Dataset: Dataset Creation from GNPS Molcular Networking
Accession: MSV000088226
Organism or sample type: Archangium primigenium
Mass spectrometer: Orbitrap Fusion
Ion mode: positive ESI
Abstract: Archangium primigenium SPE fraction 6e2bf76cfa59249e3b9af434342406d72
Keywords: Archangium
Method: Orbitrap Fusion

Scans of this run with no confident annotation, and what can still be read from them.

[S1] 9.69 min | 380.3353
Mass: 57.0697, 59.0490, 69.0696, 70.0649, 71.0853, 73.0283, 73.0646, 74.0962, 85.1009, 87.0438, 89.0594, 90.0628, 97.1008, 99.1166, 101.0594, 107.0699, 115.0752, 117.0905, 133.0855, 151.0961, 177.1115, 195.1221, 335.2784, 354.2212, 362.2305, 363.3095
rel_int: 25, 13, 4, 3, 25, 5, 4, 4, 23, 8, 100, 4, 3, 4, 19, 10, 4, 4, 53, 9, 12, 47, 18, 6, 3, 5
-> [M+NH4]+ of C20H42O5; probably 3,6,9,12-Tetraoxatetracosan-1-ol, CCCCCCCCCCCCOCCOCCOCCOCCO or a near isomer.
Chance of each structure for C20H42O5 [M+NH4]+: 3,6,9,12-Tetraoxatetracosan-1-ol, CCCCCCCCCCCCOCCOCCOCCOCCO 78%; 2-[2-[2-[2-(5-methylundecoxy)ethoxy]ethoxy]ethoxy]ethanol, CCCCCCC(C)CCCCOCCOCCOCCOCCO 5%; none of these 17%
Annotated peaks: 57.0697 C4H9+; 59.0490 C3H7O+; 69.0696 C5H9+; 71.0853 C5H11+; 73.0283 C3H5O2+; 73.0646 C4H9O+; 85.1009 C6H13+; 87.0438 C4H7O2+; 99.1166 C7H15+; 101.0594 C5H9O2+; 107.0699 C4H11O3+; 115.0752 C6H11O2+; 151.0961 C6H15O4+; 195.1221 C8H19O5+; 335.2784 C18H39O5+ loss of C2H7N; 363.3095 C20H43O5+ loss of NH3

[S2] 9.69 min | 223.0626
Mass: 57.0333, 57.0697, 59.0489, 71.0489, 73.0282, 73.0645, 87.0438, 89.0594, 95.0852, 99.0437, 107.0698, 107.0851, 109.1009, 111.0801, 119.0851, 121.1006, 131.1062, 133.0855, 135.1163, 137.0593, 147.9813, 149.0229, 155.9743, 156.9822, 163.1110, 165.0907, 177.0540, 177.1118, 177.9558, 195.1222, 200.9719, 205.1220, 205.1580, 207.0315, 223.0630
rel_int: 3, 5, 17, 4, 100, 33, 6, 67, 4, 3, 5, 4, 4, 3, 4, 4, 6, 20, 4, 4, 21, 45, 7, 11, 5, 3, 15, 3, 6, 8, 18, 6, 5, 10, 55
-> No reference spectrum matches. Formula: undetermined. Small ions: 131.1062 C7H15O2+, 107.0698 C4H11O3+, 89.0594 C4H9O2+, 87.0438 C4H7O2+, 73.0645 C4H9O+, 73.0282 C3H5O2+, 59.0489 C3H7O+. Possible markers: 89.0594 (polyethylene glycol unit).

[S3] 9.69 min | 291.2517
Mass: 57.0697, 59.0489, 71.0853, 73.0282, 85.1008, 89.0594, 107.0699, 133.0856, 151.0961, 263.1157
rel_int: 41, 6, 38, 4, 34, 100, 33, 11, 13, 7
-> Tentatively 2-[2-(2-decoxyethoxy)ethoxy]ethanol, CCCCCCCCCCOCCOCCOCCO or a related isomer (C16H34O4, [M+H]+).
Chance of each structure for C16H34O4 [M+H]+: 2-[2-(2-decoxyethoxy)ethoxy]ethanol, CCCCCCCCCCOCCOCCOCCO 55%; 2-[2-(2-decan-2-yloxyethoxy)ethoxy]ethanol, CCCCCCCCC(C)OCCOCCOCCO 4%; none of these 41%
Annotated peaks: 57.0697 C4H9+; 59.0489 C3H7O+; 71.0853 C5H11+; 85.1008 C6H13+; 107.0699 C4H11O3+; 151.0961 C6H15O4+

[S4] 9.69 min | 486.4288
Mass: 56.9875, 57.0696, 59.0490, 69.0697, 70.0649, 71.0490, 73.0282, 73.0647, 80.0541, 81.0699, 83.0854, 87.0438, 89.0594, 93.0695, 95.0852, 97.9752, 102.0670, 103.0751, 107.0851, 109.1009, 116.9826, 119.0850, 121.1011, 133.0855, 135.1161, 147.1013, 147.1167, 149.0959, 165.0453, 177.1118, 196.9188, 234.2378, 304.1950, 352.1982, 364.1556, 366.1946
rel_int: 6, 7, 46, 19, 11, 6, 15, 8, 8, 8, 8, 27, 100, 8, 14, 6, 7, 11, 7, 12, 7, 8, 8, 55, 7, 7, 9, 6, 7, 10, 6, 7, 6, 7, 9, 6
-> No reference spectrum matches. Formula: undetermined. Small ions: 149.0959 C10H13O+, 147.1167 C11H15+, 147.1013 C7H15O3+, 135.1161 C10H15+, 121.1011 C9H13+, 119.0850 C9H11+, 109.1009 C8H13+, 107.0851 C8H11+, 103.0751 C5H11O2+, 95.0852 C7H11+, 93.0695 C7H9+, 89.0594 C4H9O2+, 87.0438 C4H7O2+, 83.0854 C6H11+, 81.0699 C6H9+, 73.0647 C4H9O+, 73.0282 C3H5O2+, 71.0490 C4H7O+, 70.0649 C4H8N+, 69.0697 C5H9+, 59.0490 C3H7O+, 57.0696 C4H9+. Possible markers: 89.0594 (polyethylene glycol unit).

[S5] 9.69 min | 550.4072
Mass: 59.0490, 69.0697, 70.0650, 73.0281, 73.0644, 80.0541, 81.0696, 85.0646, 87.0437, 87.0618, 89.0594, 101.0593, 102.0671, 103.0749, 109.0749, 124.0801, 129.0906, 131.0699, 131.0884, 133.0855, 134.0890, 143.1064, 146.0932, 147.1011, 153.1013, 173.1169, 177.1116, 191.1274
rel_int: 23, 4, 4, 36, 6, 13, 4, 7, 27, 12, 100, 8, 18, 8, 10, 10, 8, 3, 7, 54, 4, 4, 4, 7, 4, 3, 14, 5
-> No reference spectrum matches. Formula: undetermined. Small ions: 147.1011 C7H15O3+, 129.0906 C7H13O2+, 103.0749 C5H11O2+, 101.0593 C5H9O2+, 89.0594 C4H9O2+, 87.0437 C4H7O2+, 85.0646 C5H9O+, 73.0644 C4H9O+, 73.0281 C3H5O2+, 59.0490 C3H7O+. Possible markers: 89.0594 (polyethylene glycol unit).

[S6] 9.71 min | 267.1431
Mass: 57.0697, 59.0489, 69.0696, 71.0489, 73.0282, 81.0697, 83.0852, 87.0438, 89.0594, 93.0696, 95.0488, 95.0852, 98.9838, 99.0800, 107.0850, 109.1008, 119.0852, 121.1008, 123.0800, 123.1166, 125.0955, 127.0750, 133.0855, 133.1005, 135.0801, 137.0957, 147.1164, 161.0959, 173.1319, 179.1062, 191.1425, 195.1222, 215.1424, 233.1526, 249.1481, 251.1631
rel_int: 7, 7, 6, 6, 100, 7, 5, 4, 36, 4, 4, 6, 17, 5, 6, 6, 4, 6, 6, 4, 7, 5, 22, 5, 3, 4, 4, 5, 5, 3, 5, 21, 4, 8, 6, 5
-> C11H23O7+; most likely C11H22O7 as [M+H]+. No structure assigned.
Annotated peaks: 57.0697 C4H9+; 59.0489 C3H7O+; 69.0696 C5H9+; 71.0489 C4H7O+; 73.0282 C3H5O2+; 81.0697 C6H9+; 83.0852 C6H11+; 89.0594 C4H9O2+; 95.0488 C6H7O+; 95.0852 C7H11+; 99.0800 C6H11O+; 107.0850 C8H11+; 109.1008 C8H13+; 121.1008 C9H13+; 123.0800 C8H11O+; 125.0955 C8H13O+; 127.0750 C7H11O2+; 137.0957 C9H13O+; 195.1222 C8H19O5+ loss of C3H4O2

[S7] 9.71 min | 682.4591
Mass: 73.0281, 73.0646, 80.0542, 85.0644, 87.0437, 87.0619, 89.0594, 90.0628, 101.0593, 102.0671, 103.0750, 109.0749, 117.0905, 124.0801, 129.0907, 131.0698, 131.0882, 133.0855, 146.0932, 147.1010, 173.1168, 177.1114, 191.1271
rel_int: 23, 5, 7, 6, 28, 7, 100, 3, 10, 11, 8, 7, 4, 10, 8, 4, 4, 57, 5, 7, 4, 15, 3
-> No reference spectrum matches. Formula: undetermined. Small ions: 147.1010 C7H15O3+, 129.0907 C7H13O2+, 103.0750 C5H11O2+, 101.0593 C5H9O2+, 89.0594 C4H9O2+, 87.0437 C4H7O2+, 85.0644 C5H9O+, 73.0646 C4H9O+, 73.0281 C3H5O2+. Possible markers: 89.0594 (polyethylene glycol unit).

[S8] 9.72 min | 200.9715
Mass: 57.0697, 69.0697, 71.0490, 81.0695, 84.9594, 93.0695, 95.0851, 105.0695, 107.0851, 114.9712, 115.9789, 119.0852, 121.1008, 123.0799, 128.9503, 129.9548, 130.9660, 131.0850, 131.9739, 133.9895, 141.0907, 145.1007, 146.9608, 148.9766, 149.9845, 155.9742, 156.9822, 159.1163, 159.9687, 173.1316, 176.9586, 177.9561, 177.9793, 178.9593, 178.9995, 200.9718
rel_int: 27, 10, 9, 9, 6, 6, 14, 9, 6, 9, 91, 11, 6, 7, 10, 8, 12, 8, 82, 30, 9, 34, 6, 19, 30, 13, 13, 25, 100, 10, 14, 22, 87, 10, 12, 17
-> Reads as inorganic or metal-containing ion.

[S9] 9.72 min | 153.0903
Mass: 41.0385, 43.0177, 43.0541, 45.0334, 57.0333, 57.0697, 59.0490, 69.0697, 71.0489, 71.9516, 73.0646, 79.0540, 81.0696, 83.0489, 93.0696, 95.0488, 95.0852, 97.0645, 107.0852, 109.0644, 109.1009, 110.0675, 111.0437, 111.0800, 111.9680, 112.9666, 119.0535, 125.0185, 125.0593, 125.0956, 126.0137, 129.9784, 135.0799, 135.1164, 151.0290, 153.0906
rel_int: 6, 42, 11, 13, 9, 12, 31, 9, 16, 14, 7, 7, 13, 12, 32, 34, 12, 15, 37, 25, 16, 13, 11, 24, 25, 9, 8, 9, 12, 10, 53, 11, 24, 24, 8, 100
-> C9H13O2+; most likely C9H12O2 as [M+H]+. No structure assigned.
Annotated peaks: 41.0385 C3H5+; 43.0177 C2H3O+; 43.0541 C3H7+; 45.0334 C2H5O+; 57.0333 C3H5O+ loss of C6H8O; 57.0697 C4H9+ loss of C5H4O2; 59.0490 C3H7O+ loss of C6H6O; 69.0697 C5H9+ loss of C4H4O2; 71.0489 C4H7O+ loss of C5H6O; 73.0646 C4H9O+ loss of C5H4O; 79.0540 C6H7+ loss of C3H6O2; 81.0696 C6H9+ loss of C3H4O2; 83.0489 C5H7O+ loss of C4H6O; 93.0696 C7H9+ loss of C2H4O2; 95.0488 C6H7O+ loss of C3H6O; 95.0852 C7H11+ loss of C2H2O2; 97.0645 C6H9O+ loss of C3H4O; 107.0852 C8H11+ loss of CH2O2; 109.0644 C7H9O+ loss of C2H4O; 109.1009 C8H13+ loss of CO2; 111.0437 C6H7O2+ loss of C3H6; 111.0800 C7H11O+ loss of C2H2O; 125.0593 C7H9O2+ loss of C2H4; 125.0956 C8H13O+ loss of CO; 135.0799 C9H11O+ loss of H2O; 153.0906 precursor

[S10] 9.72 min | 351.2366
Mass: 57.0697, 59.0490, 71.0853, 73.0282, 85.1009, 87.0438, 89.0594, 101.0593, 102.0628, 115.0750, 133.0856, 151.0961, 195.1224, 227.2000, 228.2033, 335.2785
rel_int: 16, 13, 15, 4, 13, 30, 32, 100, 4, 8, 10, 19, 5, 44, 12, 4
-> C17H35O7+; most likely C17H34O7 as [M+H]+. No structure assigned.
Annotated peaks: 57.0697 C4H9+; 59.0490 C3H7O+; 71.0853 C5H11+; 73.0282 C3H5O2+; 85.1009 C6H13+; 87.0438 C4H7O2+; 89.0594 C4H9O2+; 101.0593 C5H9O2+; 115.0750 C6H11O2+; 151.0961 C6H15O4+; 195.1224 C8H19O5+; 227.2000 C14H27O2+

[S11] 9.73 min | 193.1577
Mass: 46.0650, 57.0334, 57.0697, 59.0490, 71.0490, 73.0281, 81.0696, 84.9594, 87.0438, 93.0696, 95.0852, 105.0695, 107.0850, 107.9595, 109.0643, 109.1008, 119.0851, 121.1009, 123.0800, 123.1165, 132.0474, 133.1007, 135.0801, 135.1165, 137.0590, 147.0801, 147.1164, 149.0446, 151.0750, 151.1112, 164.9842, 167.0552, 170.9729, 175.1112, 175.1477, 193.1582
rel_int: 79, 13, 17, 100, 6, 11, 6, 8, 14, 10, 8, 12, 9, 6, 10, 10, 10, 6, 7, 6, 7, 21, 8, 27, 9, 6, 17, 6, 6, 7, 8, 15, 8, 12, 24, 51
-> C13H21O+; most likely C13H20O as [M+H]+. No structure assigned.
Annotated peaks: 57.0334 C3H5O+; 57.0697 C4H9+; 59.0490 C3H7O+; 71.0490 C4H7O+; 81.0696 C6H9+; 93.0696 C7H9+; 95.0852 C7H11+ loss of C6H10O; 105.0695 C8H9+ loss of C5H12O; 107.0850 C8H11+ loss of C5H10O; 109.0643 C7H9O+ loss of C6H12; 109.1008 C8H13+ loss of C5H8O; 119.0851 C9H11+ loss of C4H10O; 121.1009 C9H13+ loss of C4H8O; 123.0800 C8H11O+ loss of C5H10; 123.1165 C9H15+ loss of C4H6O; 135.0801 C9H11O+ loss of C4H10; 135.1165 C10H15+ loss of C3H6O; 147.1164 C11H15+ loss of C2H6O; 151.1112 C10H15O+ loss of C3H6; 175.1477 C13H19+ loss of H2O; 193.1582 precursor

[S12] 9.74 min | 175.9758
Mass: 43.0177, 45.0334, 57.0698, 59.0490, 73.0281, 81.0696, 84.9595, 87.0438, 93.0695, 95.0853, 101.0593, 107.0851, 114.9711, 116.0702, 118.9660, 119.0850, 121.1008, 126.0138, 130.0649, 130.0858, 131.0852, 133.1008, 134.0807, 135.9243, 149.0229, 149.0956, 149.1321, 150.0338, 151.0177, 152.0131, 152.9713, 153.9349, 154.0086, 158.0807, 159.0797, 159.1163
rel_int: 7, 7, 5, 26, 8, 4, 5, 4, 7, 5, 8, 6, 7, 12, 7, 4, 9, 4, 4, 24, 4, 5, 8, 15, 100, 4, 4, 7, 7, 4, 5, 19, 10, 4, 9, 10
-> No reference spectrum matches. Formula: undetermined. Small ions: 43.0177 C2H3O+.

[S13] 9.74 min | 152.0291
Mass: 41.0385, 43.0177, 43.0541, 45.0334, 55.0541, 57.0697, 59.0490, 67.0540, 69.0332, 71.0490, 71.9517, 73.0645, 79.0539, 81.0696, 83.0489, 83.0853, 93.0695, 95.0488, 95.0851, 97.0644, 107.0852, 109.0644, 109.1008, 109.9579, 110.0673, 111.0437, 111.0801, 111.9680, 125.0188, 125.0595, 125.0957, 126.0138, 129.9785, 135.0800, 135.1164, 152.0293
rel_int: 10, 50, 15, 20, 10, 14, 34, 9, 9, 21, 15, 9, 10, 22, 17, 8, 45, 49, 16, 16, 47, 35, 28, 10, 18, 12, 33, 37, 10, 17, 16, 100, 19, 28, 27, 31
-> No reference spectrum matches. Formula: undetermined. Losses from the precursor: HCN to 125.0188. Small ions: 79.0539 C6H7+.

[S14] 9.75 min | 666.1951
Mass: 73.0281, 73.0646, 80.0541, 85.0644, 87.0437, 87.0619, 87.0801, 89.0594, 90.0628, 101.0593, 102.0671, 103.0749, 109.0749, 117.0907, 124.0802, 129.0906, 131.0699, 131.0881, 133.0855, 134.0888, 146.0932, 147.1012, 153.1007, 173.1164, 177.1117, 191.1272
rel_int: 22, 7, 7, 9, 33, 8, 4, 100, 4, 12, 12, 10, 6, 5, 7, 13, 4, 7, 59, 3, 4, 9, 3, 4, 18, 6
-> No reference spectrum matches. Formula candidates: C37H32NO11+ (score 0.49, explains 82%). Small ions: 147.1012 C7H15O3+, 129.0906 C7H13O2+, 103.0749 C5H11O2+, 101.0593 C5H9O2+, 89.0594 C4H9O2+, 87.0437 C4H7O2+, 85.0644 C5H9O+, 73.0646 C4H9O+, 73.0281 C3H5O2+. Possible markers: 89.0594 (polyethylene glycol unit).

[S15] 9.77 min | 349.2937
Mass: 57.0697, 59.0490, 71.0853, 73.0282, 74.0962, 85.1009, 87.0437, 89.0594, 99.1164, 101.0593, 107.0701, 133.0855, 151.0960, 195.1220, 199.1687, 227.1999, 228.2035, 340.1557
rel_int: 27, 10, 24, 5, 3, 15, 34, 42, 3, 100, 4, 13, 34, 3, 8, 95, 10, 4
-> Tentatively 2-[2-[2-(2-undecoxyethoxy)ethoxy]ethoxy]ethanol, CCCCCCCCCCCOCCOCCOCCOCCO or a related isomer (C19H40O5, [M+H]+).
Chance of each structure for C19H40O5 [M+H]+: 2-[2-[2-(2-undecoxyethoxy)ethoxy]ethoxy]ethanol, CCCCCCCCCCCOCCOCCOCCOCCO 40%; 2-[2-[2-[2-(3-methyldecoxy)ethoxy]ethoxy]ethoxy]ethanol, CCCCCCCC(C)CCOCCOCCOCCOCCO 4%; 2-[2-[2-[2-(2-methyldecoxy)ethoxy]ethoxy]ethoxy]ethanol, CCCCCCCCC(C)COCCOCCOCCOCCO 4%; none of these 52%
Annotated peaks: 57.0697 C4H9+; 59.0490 C3H7O+; 71.0853 C5H11+; 73.0282 C3H5O2+; 85.1009 C6H13+; 87.0437 C4H7O2+; 101.0593 C5H9O2+; 151.0960 C6H15O4+

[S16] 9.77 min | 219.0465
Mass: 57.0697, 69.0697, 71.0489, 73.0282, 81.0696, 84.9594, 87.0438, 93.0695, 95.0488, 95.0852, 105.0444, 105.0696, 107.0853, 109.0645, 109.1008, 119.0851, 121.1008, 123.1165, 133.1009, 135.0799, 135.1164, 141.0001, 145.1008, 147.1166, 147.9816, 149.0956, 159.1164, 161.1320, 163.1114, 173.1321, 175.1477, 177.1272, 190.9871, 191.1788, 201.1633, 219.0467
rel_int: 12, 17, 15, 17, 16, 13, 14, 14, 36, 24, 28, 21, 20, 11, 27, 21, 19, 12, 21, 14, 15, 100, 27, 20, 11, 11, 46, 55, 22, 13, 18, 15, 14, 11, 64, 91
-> [M+H]+ of C12H10O2S: Diphenylsulfone, O=S(=O)(c1ccccc1)c1ccccc1.
